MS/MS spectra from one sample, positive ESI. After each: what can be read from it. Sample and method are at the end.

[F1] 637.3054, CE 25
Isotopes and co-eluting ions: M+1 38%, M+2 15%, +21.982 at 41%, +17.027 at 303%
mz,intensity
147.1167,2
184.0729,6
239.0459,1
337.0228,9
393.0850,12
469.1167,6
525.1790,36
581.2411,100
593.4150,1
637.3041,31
Tentative composition C33H51O8P2+. Another ion of the same compound would help confirm this. Retention 145 s.

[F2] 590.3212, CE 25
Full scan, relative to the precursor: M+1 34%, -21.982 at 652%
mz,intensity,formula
79.0547,2,
86.0969,18,C5H12N+
95.0857,2,
104.1072,28,C5H14NO+
119.0858,2,
146.9816,59,C2H5NaO4P+
184.0723,2,
229.1742,3,
301.2187,2,
385.2728,19,
407.2551,34,
531.2475,100,C27H41NaO7P+ (C3H9N lost)
531.3156,2,
590.3190,24,precursor
Probably LPC 22:6, C30H50NO7P, as [M+Na]+. Estimated probability 0.88. Retention 145 s.

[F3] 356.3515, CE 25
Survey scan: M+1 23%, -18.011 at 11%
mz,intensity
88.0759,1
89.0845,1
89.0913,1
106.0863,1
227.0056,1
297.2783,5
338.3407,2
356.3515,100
Neutral losses: C3H9N to 297.2783. By mass alone: 106.0863 C4H12NO2+, 88.0759 C4H10NO+. Retention 145 s.

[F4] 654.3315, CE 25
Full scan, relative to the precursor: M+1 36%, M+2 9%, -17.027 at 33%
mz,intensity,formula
184.0731,6,C5H15NO4P+
337.0226,3,
393.0860,6,C15H23O8P2+
469.1187,3,
525.1790,26,C25H35O8P2+ (C8H19N lost)
581.2416,100,C29H43O8P2+ (C4H11N lost)
637.3047,76,C33H51O8P2+ (NH3 lost)
Tentative composition C33H54NO8P2+. Estimated probability 0.58. Retention 144 s.
Structure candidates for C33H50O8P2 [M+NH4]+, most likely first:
- CC(C)(C)c1ccc(OP2(=O)OCC3(CO2)COP(=O)(Oc2ccc(C(C)(C)C)cc2C(C)(C)C)OC3)c(C(C)(C)C)c1 (0.33)
- not listed (0.67)

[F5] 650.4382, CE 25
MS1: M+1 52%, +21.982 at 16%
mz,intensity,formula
86.0969,3,
124.9999,1,
184.0730,100,C5H15NO4P+
650.4388,9,precursor
Tentatively the lipid PC 25:1;O (C33H64NO9P, [M+H]+). Estimated probability 0.54. Retention 143 s.

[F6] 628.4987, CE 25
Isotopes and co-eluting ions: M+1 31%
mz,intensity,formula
87.0445,4,C4H7O2+
89.0601,92,C4H9O2+
131.0701,3,
133.0858,100,C6H13O3+
177.1117,38,C8H17O4+
184.0736,3,
221.1381,8,C10H21O5+
226.8106,5,
239.1480,3,
283.1743,4,
301.2321,3,
327.2001,3,
371.2267,5,C16H35O9+
415.2525,39,
[M+NH4]+ of C32H66O10; a weak lead is CCCCCCCCCCCCCCOCCOCCOCCOCCOCCOCCOCCOCCOCCO or something close to it. Likely class: Organooxygen compounds. Estimated probability 0.65. Retention 147 s.
Structure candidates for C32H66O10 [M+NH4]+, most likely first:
- CCCCCCCCCCCCCCOCCOCCOCCOCCOCCOCCOCCOCCOCCO (0.65)
- not listed (0.35)

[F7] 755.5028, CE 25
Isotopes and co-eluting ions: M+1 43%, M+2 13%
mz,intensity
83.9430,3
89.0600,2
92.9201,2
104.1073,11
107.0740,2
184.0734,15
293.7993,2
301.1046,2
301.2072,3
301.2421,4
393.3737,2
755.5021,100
By mass alone: 104.1073 C5H14NO+, 89.0600 C4H9O2+. Retention 143 s.

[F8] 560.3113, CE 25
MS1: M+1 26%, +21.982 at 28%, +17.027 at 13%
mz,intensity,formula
86.0968,18,C5H12N+
91.1015,1,
104.1072,100,C5H14NO+
110.9423,1,
157.1061,1,
162.9557,12,C2H5KO4P+
184.0732,2,
301.2239,3,
339.2862,2,
499.1763,6,
501.2334,56,
560.3078,33,precursor
Probably LPC 18:1, C26H52NO7P, as [M+K]+. Estimated probability 0.88. Retention 147 s.

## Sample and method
Mass spectrometer: Thermo Q Exactive Plus Orbitrap
Method: positive mode, reversed phase C18
Run type: pooled QC
This injection: chromatography: Reversed phase; ACQUITY UPLC CSH C18 (100 x 2.1mm,1.7um); material: Liver
Study: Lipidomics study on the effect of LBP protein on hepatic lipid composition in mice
